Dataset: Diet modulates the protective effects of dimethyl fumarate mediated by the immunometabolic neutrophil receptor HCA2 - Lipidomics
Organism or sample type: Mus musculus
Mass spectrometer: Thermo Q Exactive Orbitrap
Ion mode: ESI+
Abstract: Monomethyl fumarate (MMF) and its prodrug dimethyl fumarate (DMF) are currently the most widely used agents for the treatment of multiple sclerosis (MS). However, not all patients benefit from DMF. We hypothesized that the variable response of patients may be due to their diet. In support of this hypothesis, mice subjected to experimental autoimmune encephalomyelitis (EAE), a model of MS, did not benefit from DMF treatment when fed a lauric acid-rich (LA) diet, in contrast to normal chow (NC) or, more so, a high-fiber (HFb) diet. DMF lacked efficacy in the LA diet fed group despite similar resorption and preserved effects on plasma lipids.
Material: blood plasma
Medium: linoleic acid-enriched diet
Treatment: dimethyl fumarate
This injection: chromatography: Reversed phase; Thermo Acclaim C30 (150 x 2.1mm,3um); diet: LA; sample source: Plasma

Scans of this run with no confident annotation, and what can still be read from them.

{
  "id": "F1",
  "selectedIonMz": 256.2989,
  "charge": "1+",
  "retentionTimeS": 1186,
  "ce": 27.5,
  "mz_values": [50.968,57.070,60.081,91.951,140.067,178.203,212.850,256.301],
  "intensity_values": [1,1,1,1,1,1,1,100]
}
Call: Tentative composition C17H38N+.

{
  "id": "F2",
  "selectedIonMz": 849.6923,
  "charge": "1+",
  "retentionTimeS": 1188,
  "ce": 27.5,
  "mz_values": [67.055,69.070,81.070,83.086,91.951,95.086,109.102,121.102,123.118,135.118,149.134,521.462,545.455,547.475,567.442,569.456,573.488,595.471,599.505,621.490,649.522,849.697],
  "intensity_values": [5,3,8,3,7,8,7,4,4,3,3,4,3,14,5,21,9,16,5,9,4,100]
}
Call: Tentative composition C53H94NaO6+.
Peak formulas, by exact mass: m/z 67.055 C5H7+ | m/z 69.070 C5H9+ | m/z 81.070 C6H9+ | m/z 83.086 C6H11+ | m/z 95.086 C7H11+ | m/z 109.102 C8H13+ | m/z 121.102 C9H13+ | m/z 123.118 C9H15+ | m/z 135.118 C10H15+ | m/z 149.134 C11H17+ | m/z 521.462 C33H61O4+ | m/z 621.490 C39H66NaO4+ | m/z 649.522 C41H70NaO4+ | m/z 849.697 C53H94NaO6+ precursor

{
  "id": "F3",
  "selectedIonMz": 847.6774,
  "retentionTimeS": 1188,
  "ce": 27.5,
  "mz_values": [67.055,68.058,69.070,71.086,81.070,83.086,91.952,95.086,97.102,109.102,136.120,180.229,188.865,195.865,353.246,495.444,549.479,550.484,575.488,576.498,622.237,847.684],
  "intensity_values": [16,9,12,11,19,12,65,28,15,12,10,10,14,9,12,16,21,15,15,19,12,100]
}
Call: The ion is C53H92NaO6+. Likely class: Glycerolipids. This ion alone may not settle the call. (p = 0.93).
Peak formulas, by exact mass: m/z 67.055 C5H7+ | m/z 69.070 C5H9+ | m/z 71.086 C5H11+ | m/z 81.070 C6H9+ | m/z 83.086 C6H11+ | m/z 95.086 C7H11+ | m/z 97.102 C7H13+ | m/z 109.102 C8H13+ | m/z 575.488 C40H63O2+ | m/z 847.684 C53H92NaO6+ precursor

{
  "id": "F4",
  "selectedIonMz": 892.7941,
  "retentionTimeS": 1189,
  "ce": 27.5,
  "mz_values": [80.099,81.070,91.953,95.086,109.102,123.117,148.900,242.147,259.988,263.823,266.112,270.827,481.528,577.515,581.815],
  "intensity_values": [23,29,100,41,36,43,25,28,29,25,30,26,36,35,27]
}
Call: Tentative composition C55H106NO7+. This spectrum alone may not be enough to confirm it. Some main peaks are unassigned, so the spectrum may be mixed. The spectrum may be mixed.

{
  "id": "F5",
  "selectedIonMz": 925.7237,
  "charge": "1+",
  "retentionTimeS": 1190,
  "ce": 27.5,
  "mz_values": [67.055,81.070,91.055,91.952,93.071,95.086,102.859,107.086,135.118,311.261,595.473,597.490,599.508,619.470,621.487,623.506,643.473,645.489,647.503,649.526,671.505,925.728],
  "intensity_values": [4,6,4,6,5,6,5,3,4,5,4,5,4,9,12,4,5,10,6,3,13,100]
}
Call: Tentative composition C59H98NaO6+.
Peak formulas, by exact mass: m/z 67.055 C5H7+ | m/z 81.070 C6H9+ | m/z 91.055 C7H7+ | m/z 93.071 C7H9+ | m/z 95.086 C7H11+ | m/z 107.086 C8H11+ | m/z 135.118 C10H15+ | m/z 311.261 C19H35O3+ | m/z 649.526 C43H69O4+ | m/z 925.728 C59H98NaO6+ precursor

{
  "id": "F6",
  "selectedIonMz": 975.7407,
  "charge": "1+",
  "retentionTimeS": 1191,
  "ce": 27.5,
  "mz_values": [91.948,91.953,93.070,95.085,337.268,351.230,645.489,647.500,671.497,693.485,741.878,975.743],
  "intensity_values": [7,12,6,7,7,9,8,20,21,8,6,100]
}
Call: Tentative composition C63H100NaO6+.
Peak formulas, by exact mass: m/z 93.070 C7H9+ | m/z 95.085 C7H11+ | m/z 671.497 C43H68NaO4+ | m/z 975.743 C63H100NaO6+ precursor

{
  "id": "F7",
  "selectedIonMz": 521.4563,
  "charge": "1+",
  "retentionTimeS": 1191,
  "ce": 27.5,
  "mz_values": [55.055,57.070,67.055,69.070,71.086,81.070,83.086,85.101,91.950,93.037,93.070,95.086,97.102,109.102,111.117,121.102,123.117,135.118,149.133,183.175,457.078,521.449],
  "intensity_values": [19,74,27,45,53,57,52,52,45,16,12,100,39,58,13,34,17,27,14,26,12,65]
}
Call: Ranked ion formulas (unconfirmed): C33H61O4+ 0.63. Assuming C33H61O4+: fragments: 183.175 C12H23O+, 149.133 C11H17+, 135.118 C10H15+, 123.117 C9H15+, 121.102 C9H13+, 111.117 C8H15+, 109.102 C8H13+, 97.102 C7H13+, 95.086 C7H11+, 93.070 C7H9+, 85.101 C6H13+, 83.086 C6H11+, 81.070 C6H9+, 71.086 C5H11+, 69.070 C5H9+, 67.055 C5H7+, 57.070 C4H9+, 55.055 C4H7+.

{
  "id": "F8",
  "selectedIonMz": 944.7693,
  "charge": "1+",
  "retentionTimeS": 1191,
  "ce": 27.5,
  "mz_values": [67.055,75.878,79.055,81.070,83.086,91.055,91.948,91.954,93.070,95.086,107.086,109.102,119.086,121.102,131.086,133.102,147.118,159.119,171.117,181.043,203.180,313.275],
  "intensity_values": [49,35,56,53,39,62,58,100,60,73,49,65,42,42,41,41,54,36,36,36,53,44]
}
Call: The ion is C61H102NO6+. Likely class: Glycerolipids. (p = 0.91).
Peak formulas, by exact mass: m/z 67.055 C5H7+ | m/z 79.055 C6H7+ | m/z 81.070 C6H9+ | m/z 83.086 C6H11+ | m/z 91.055 C7H7+ | m/z 93.070 C7H9+ | m/z 95.086 C7H11+ | m/z 107.086 C8H11+ | m/z 109.102 C8H13+ | m/z 119.086 C9H11+ | m/z 121.102 C9H13+ | m/z 131.086 C10H11+ | m/z 133.102 C10H13+ | m/z 147.118 C11H15+ | m/z 159.119 C12H15+ | m/z 171.117 C13H15+ | m/z 203.180 C15H23+ | m/z 313.275 C19H37O3+

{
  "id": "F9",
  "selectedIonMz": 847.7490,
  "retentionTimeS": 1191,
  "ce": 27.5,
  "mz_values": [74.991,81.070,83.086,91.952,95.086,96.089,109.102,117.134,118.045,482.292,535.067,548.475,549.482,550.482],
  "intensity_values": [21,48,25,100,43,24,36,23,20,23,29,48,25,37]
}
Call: The ion is C52H99N2O6+. This ion alone may not settle the call. (p = 0.91).
Peak formulas, by exact mass: m/z 81.070 C6H9+ | m/z 83.086 C6H11+ | m/z 95.086 C7H11+ | m/z 109.102 C8H13+ | m/z 548.475 C34H62NO4+ | m/z 549.482 C30H65N2O6+ | m/z 550.482 C34H64NO4+

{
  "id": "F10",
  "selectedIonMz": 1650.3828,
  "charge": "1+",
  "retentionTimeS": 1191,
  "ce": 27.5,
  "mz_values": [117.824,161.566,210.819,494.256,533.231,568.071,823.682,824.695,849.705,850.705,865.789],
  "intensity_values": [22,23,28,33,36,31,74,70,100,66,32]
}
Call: Tentative composition C106H185O12+. This ion alone may not settle the call. Some main peaks are unassigned, so the spectrum may be mixed.

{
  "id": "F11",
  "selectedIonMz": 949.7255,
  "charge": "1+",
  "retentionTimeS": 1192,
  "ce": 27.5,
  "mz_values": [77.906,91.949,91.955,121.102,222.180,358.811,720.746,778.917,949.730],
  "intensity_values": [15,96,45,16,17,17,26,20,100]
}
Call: Tentative composition C61H98NaO6+. This scan alone may not settle the call. Some main peaks are unassigned, so the spectrum may be mixed.

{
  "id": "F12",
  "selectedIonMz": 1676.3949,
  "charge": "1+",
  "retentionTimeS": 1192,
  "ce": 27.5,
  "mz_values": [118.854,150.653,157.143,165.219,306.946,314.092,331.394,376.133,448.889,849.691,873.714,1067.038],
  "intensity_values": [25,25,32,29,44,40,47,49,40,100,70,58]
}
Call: The ion is C106H188NaO12+. This ion alone may not settle the call. Some main peaks are unassigned, so the spectrum may be mixed.

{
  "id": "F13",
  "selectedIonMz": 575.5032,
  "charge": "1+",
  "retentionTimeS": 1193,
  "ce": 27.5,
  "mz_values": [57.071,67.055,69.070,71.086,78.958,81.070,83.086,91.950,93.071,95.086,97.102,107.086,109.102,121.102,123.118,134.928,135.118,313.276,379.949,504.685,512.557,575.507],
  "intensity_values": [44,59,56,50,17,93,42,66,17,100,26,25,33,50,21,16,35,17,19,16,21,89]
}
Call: C37H67O4+; most likely C37H68O5 as [M+H-H2O]+. No structure assigned. This scan alone may not settle the call. (p = 0.70).
Peak formulas, by exact mass: m/z 57.071 C4H9+ | m/z 67.055 C5H7+ | m/z 69.070 C5H9+ | m/z 71.086 C5H11+ | m/z 81.070 C6H9+ | m/z 83.086 C6H11+ | m/z 93.071 C7H9+ | m/z 95.086 C7H11+ | m/z 97.102 C7H13+ | m/z 107.086 C8H11+ | m/z 109.102 C8H13+ | m/z 121.102 C9H13+ | m/z 123.118 C9H15+ | m/z 135.118 C10H15+ | m/z 313.276 C19H37O3+ | m/z 575.507 C37H67O4+ precursor

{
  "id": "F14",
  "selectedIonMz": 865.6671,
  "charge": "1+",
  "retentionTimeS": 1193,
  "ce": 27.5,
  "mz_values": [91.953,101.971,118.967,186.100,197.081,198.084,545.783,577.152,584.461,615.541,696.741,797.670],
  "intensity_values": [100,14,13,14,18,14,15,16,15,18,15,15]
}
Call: The ion is C53H94KO6+. This ion alone may not settle the call. Some main peaks are unassigned, so the spectrum may be mixed.

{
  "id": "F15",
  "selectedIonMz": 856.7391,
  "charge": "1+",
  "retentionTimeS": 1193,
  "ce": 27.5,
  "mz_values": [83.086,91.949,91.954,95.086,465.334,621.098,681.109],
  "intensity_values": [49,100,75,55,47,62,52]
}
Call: The ion is C54H98NO6+. This scan alone may not settle the call. Some main peaks are unassigned, so the spectrum may be mixed.
